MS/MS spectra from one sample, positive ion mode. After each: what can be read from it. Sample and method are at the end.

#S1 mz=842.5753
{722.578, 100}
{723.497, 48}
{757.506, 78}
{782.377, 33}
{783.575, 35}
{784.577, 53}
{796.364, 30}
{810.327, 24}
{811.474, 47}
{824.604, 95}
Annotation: Tentative composition C50H76N5O6+. This ion alone may not settle the call. Eluted at 14.3 min.

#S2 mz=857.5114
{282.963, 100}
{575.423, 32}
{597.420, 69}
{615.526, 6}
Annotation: Ion C43H79NaO13P+, likely [M+Na]+ of C43H79O13P; structure open. This scan alone may not settle the call. (p = 0.88). Eluted at 15.0 min.
Annotated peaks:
- 575.423: C35H60O4P+

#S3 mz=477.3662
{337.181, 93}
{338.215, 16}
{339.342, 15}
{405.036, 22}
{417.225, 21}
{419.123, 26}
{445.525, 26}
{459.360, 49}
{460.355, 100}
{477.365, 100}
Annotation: Tentative composition C28H49N2O4+. This scan alone may not settle the call. Some main peaks are unassigned, so the spectrum may be mixed. Eluted at 14.3 min.

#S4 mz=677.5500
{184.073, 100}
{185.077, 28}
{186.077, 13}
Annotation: Likely inorganic or metal-containing ion. This scan alone may not settle the call. (p = 0.73). Eluted at 15.8 min.

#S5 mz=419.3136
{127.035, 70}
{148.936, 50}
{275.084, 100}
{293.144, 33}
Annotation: The ion is C26H43O4+. This scan alone may not settle the call. Some main peaks are unassigned, so the spectrum may be mixed. Eluted at 15.9 min.

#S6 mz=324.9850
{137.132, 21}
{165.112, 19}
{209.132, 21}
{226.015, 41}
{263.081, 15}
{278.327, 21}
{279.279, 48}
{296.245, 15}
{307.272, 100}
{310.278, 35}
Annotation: No confident formula. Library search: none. Eluted at 16.1 min.

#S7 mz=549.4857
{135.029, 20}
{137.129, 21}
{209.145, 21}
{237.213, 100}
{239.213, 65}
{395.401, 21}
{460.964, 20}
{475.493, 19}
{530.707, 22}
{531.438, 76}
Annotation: The ion is C35H65O4+. This scan alone may not settle the call. Some main peaks are unassigned, so the spectrum may be mixed. Eluted at 14.5 min.

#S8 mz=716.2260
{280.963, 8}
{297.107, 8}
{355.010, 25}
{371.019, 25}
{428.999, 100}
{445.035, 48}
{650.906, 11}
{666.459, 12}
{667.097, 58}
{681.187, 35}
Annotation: Likely siloxane background ion. This scan alone may not settle the call. (p = 0.93). Eluted at 14.9 min.

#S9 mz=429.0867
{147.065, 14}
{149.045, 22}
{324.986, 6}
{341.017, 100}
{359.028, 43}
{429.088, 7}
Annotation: Likely siloxane background ion. (p = 0.95). Eluted at 16.0 min.

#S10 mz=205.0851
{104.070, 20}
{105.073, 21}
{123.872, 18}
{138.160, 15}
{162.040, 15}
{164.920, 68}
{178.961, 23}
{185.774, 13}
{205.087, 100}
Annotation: The ion is C12H13O3+. This scan alone may not settle the call. Eluted at 14.0 min.

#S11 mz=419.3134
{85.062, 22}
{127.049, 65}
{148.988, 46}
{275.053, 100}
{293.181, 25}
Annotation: The ion is C26H43O4+. This scan alone may not settle the call. Some main peaks are unassigned, so the spectrum may be mixed. Eluted at 13.8 min.

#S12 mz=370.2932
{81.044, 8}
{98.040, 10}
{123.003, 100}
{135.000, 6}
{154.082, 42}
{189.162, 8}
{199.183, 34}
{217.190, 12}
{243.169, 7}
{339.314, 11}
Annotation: Tentative composition C21H40NO4+. This scan alone may not settle the call. Some main peaks are unassigned, so the spectrum may be mixed. Eluted at 14.3 min.

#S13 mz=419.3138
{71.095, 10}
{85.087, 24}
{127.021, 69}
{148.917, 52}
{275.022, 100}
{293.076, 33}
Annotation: The ion is C26H43O4+. This scan alone may not settle the call. Some main peaks are unassigned, so the spectrum may be mixed. Eluted at 14.9 min.

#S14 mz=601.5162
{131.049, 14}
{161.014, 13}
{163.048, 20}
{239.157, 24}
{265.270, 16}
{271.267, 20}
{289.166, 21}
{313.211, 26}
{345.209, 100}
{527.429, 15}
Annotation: The ion is C39H69O4+. This scan alone may not settle the call. Some main peaks are unassigned, so the spectrum may be mixed. Eluted at 15.6 min.

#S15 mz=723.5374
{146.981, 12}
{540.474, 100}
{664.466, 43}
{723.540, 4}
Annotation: Tentatively the lipid SM 34:2;O2 (C39H77N2O6P, [M+Na]+). (p = 0.55). Eluted at 16.0 min.
Annotated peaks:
- 146.981: C2H5NaO4P+
- 664.466: C36H68NNaO6P+ loss of C3H9N
- 723.540: precursor

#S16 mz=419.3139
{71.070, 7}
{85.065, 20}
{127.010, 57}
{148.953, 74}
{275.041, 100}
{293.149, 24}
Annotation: The ion is C26H43O4+. This scan alone may not settle the call. Some main peaks are unassigned, so the spectrum may be mixed. Eluted at 14.5 min.

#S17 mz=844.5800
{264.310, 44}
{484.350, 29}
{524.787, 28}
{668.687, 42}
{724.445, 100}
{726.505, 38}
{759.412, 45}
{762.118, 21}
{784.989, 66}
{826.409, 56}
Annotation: Tentative composition C49H83NO8P+. Some main peaks are unassigned, so the spectrum may be mixed. Eluted at 14.2 min.

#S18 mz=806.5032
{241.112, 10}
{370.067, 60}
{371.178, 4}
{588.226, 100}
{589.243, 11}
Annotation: Tentative composition C48H69N3NaO6+. This scan alone may not settle the call. Eluted at 14.2 min.

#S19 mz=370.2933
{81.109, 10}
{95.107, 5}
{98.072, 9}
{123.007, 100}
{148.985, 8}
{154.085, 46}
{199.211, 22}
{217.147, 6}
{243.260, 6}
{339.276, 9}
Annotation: Tentative composition C21H40NO4+. (p = 0.79). Eluted at 14.9 min.
Annotated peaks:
- 154.085: C8H12NO2+

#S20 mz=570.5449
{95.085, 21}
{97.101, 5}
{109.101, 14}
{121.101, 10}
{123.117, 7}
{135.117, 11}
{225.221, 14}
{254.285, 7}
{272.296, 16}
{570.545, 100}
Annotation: Fragments with one fitting formula: 135.117 C10H15+, 123.117 C9H15+, 121.101 C9H13+, 109.101 C8H13+, 97.101 C7H13+, 95.085 C7H11+. No confident formula. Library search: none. Eluted at 15.3 min.

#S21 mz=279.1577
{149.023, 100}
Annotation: Ion C16H23O4+, likely [M+H]+ of C16H22O4; structure open. (p = 0.86). Eluted at 14.9 min.
Chance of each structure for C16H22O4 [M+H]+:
- Dibutyl phthalate, CCCCOC(=O)c1ccccc1C(=O)OCCCC: 0.29
- Diisobutyl phthalate, CC(C)COC(=O)c1ccccc1C(=O)OCC(C)C: 0.08
- Octyl hydrogen phthalate, CCCCCCCCOC(=O)c1ccccc1C(=O)O: 0.07
- none of these: 0.56
Annotated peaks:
- 149.023: C8H5O3+

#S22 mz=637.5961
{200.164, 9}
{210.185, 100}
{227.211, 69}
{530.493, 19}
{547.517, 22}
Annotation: Candidate ion formulas, none certain: C38H77N4O3+ (80% of fragment height). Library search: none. Eluted at 14.8 min.

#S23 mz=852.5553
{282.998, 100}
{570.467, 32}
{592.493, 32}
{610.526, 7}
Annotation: Tentative composition C43H83NO13P+. This ion alone may not settle the call. (p = 0.63). Eluted at 15.4 min.
Annotated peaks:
- 282.998: C11H8O7P+
- 592.493: C36H66NO5+

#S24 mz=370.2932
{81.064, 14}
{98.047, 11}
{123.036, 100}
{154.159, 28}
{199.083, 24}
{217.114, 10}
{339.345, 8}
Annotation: Tentative composition C21H40NO4+. Eluted at 13.8 min.

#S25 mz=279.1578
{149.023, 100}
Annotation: Ion C16H23O4+, likely [M+H]+ of C16H22O4; structure open. (p = 0.84). Eluted at 14.6 min.
Chance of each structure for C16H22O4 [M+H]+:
- Diisobutyl phthalate, CC(C)COC(=O)c1ccccc1C(=O)OCC(C)C: 0.11
- Dibutyl phthalate, CCCCOC(=O)c1ccccc1C(=O)OCCCC: 0.10
- Octyl hydrogen phthalate, CCCCCCCCOC(=O)c1ccccc1C(=O)O: 0.07
- none of these: 0.72
Annotated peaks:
- 149.023: C8H5O3+

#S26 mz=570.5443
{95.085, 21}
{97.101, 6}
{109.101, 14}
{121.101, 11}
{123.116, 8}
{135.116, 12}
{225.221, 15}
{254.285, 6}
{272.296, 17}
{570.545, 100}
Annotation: Fragments with one fitting formula: 135.116 C10H15+, 123.116 C9H15+, 121.101 C9H13+, 109.101 C8H13+, 97.101 C7H13+, 95.085 C7H11+. No confident formula. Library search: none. Eluted at 15.7 min.

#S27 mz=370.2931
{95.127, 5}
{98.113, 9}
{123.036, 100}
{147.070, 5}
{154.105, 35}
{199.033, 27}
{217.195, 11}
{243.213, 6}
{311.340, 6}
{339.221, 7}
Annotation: Tentative composition C21H40NO4+. This scan alone may not settle the call. Some main peaks are unassigned, so the spectrum may be mixed. Eluted at 15.7 min.

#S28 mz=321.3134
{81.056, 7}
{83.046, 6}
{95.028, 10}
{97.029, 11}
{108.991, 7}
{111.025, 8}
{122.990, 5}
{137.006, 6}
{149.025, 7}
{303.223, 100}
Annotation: The ion is C22H41O+. This scan alone may not settle the call. Some main peaks are unassigned, so the spectrum may be mixed. Eluted at 13.8 min.

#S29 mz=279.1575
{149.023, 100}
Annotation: Tentatively Dibutyl phthalate, CCCCOC(=O)c1ccccc1C(=O)OCCCC or a related isomer (C16H22O4, [M+H]+). Likely class: Benzene and substituted derivatives. (p = 0.52). Eluted at 13.7 min.
Chance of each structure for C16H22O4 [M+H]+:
- Dibutyl phthalate, CCCCOC(=O)c1ccccc1C(=O)OCCCC: 0.52
- Diisobutyl phthalate, CC(C)COC(=O)c1ccccc1C(=O)OCC(C)C: 0.07
- MEHP, CCCCC(CC)COC(=O)c1ccccc1C(=O)O: 0.05
- none of these: 0.36
Annotated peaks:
- 149.023: C8H5O3+

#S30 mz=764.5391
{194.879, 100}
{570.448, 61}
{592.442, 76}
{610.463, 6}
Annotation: Tentative composition C40H79NO10P+. This scan alone may not settle the call. Eluted at 15.8 min.

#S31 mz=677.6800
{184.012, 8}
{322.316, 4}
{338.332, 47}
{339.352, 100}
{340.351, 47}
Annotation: Tentative composition C44H87N2O2+. The selected precursor is its M+2 isotope peak. Eluted at 13.7 min.

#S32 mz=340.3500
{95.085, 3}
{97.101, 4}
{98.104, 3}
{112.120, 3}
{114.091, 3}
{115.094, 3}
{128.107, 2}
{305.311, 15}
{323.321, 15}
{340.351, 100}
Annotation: Fragments with one fitting formula: 128.107 C7H14NO+, 97.101 C7H13+, 95.085 C7H11+. No confident formula. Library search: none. Eluted at 13.6 min.

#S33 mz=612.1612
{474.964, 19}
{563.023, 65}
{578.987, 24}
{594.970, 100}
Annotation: Likely siloxane background ion. This scan alone may not settle the call. (p = 0.93). Eluted at 13.9 min.

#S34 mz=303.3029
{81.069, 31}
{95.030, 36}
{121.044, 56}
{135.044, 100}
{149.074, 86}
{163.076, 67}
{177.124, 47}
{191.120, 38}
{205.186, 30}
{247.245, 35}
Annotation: The ion is C22H39+. This scan alone may not settle the call. Some main peaks are unassigned, so the spectrum may be mixed. Eluted at 13.7 min.

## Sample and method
Source: Homo sapiens
MS platform: LTQ Velos ETD
Preparation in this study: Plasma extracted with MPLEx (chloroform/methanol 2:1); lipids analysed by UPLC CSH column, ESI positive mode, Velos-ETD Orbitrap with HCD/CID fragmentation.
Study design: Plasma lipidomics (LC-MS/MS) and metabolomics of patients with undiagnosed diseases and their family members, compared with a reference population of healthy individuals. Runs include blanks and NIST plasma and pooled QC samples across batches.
Material: blood plasma
Clinical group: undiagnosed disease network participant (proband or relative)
Method: LC-MS/MS lipidomics, positive mode
Title: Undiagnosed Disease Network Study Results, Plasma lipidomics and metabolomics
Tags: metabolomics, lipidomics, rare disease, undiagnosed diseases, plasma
